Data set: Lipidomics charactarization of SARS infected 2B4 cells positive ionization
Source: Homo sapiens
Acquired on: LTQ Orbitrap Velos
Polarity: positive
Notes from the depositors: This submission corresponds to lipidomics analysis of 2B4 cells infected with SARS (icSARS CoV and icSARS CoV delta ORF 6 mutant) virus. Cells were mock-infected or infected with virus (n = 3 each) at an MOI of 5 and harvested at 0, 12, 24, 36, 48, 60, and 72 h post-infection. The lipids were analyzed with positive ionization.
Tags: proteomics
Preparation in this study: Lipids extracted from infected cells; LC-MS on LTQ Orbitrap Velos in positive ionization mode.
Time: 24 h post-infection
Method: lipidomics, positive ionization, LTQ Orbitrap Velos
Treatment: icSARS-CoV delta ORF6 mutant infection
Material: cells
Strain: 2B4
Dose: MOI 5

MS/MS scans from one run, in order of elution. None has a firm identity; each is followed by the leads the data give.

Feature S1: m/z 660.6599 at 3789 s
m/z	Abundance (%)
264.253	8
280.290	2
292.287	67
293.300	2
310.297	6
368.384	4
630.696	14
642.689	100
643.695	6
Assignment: Likely inorganic or metal-containing ion.

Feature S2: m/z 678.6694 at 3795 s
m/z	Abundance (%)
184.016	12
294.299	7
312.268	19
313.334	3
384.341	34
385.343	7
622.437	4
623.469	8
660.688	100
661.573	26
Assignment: The ion is C44H88NO3+. This scan alone may not settle the call.

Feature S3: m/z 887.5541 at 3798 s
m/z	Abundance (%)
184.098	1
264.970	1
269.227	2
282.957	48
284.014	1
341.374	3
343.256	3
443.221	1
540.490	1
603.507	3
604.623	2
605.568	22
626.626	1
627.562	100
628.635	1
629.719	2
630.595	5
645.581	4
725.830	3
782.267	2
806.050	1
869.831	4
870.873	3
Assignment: Ion formula probably C47H84O13P+. This scan alone may not settle the call.

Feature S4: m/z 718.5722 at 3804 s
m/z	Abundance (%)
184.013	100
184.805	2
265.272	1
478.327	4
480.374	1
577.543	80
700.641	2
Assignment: Ion formula probably C40H81NO7P+. This scan alone may not settle the call.

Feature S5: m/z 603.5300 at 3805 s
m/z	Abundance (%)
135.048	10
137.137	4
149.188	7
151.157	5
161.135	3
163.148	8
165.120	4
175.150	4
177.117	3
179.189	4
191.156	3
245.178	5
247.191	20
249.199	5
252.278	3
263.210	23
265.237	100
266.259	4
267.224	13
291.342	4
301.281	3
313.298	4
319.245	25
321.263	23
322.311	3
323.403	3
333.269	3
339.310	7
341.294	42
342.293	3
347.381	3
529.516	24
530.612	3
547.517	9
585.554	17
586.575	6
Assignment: Ion formula probably C39H71O4+.

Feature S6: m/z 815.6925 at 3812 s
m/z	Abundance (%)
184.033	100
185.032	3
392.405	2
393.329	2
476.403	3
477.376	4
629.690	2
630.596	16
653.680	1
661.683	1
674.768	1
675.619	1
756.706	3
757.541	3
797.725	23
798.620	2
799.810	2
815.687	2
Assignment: Ion formula probably C47H96N2O6P+. This scan alone may not settle the call. Much of the strong signal is not assigned to this ion.

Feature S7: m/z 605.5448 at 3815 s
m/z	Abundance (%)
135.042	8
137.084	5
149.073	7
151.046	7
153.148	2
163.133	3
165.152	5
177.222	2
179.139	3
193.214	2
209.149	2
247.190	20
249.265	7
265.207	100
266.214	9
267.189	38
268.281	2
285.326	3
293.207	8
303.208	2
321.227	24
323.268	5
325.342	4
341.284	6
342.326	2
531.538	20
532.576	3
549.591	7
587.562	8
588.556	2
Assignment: Ion formula probably C39H73O4+. This scan alone may not settle the call.

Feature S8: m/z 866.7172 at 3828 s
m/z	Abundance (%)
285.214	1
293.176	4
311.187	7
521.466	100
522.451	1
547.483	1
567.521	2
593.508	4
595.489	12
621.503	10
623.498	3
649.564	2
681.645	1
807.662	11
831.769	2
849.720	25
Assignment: C55H96NO6+; most likely C55H92O6 as [M+NH4]+. No structure assigned. Class: Glycerolipids. This scan alone may not settle the call.
Peak formulas, by exact mass: 521.466: C37H61O+ | 593.508: C37H69O5+ | 595.489: C36H67O6+ | 621.503: C38H69O6+

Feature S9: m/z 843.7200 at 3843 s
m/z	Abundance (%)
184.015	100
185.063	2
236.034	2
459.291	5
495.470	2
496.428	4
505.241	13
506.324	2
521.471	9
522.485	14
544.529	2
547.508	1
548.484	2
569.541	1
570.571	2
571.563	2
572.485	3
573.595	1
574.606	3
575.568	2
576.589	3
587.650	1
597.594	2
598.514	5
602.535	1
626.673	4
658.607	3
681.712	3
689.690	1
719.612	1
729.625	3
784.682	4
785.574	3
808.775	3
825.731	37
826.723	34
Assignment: Ion formula probably C53H96NO6+. What was isolated is the M+1 isotope of that ion.

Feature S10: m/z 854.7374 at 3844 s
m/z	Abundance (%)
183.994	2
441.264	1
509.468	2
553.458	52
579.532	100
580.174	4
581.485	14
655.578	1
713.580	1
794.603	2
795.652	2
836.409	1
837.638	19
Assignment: Ion formula probably C51H100NO8+.
Peak formulas, by exact mass: 579.532: C37H71O4+

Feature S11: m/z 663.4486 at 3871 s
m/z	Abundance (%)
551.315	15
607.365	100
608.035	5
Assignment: The ion is C42H64O4P+. This scan alone may not settle the call. Much of the strong signal is not assigned to this ion.

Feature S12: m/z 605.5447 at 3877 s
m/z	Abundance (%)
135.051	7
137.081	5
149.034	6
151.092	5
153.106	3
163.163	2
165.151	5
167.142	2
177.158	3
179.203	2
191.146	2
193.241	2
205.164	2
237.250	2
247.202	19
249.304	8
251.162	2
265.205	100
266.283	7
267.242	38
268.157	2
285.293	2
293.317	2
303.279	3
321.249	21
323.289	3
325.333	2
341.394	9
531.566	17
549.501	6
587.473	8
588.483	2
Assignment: The ion is C39H73O4+. This scan alone may not settle the call.

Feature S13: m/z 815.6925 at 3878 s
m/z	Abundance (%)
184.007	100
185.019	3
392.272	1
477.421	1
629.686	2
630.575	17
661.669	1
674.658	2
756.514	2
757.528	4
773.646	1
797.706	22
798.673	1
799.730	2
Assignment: Ion formula probably C47H96N2O6P+. This scan alone may not settle the call.

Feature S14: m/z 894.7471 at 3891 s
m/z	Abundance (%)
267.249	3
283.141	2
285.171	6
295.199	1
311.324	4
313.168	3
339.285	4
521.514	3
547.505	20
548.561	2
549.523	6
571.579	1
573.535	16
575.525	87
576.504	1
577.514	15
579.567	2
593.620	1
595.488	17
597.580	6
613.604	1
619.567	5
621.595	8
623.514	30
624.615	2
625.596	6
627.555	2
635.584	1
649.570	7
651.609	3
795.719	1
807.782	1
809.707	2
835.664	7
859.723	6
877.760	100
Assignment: Ion formula probably C57H100NO6+.

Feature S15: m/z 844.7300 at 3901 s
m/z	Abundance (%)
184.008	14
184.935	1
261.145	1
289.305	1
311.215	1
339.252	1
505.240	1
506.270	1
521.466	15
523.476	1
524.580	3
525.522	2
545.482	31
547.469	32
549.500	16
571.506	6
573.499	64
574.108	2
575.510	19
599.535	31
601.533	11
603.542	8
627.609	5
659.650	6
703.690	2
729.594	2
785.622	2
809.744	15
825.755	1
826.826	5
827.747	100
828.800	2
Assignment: Ion formula probably C53H98NO6+.

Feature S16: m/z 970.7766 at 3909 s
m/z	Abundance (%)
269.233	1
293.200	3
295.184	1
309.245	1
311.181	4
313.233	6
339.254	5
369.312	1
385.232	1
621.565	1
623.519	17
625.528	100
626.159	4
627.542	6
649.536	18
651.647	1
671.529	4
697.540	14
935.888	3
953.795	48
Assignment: Ion formula probably C63H104NO6+.
Peak formulas, by exact mass: 623.519: C38H71O6+ | 625.528: C45H69O+ | 649.536: C40H73O6+ | 697.540: C47H71NO3+•
